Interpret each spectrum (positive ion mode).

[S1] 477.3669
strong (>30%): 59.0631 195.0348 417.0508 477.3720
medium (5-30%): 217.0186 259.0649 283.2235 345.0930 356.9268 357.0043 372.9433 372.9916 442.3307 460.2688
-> Neutral losses: H2O + NH3 to 442.3307. Observed at 886 s.

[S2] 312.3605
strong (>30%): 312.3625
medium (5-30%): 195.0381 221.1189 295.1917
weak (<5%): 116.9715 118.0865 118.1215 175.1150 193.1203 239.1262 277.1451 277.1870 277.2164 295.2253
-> No annotation. Observed at 998 s.

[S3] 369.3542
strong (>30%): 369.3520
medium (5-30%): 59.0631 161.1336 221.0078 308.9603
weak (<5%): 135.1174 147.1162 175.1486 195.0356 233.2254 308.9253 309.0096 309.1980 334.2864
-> Low-mass fragments fit 161.1336 C12H17+, 135.1174 C10H15+. Observed at 1001 s.

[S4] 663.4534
strong (>30%): 495.2635 663.4507 [C42H64O4P+ (precursor)]
medium (5-30%): 439.2031 [C26H32O4P+] 551.3283 [C34H48O4P+ (C8H16 lost)] 607.3898 [C38H56O4P+ (C4H8 lost)]
weak (<5%): 217.0172 411.0311 455.0082 469.0502 469.3301 587.0436 603.0948 603.2447 603.2634
-> Ion formula probably C42H64O4P+. This ion alone may not settle the call. Confidence 0.51. Observed at 1017 s.

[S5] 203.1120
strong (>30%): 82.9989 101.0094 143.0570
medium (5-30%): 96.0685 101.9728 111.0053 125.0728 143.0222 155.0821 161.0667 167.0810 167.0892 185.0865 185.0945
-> No annotation. Observed at 1160 s.

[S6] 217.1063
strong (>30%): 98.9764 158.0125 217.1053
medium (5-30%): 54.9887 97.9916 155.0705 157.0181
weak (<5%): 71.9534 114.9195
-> Ion formula probably C10H17O5+. This spectrum alone may not be enough to confirm it. Observed at 1167 s.

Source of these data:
Sample origin: Homo sapiens
Clinical group: bipolar disorder (type I)
Material: fasted plasma
Method: positive mode QTOF
Data set: Metabolomics Workbench ST000664 - GNPS - Nutritional Psychiatric Illness Studies
Accession: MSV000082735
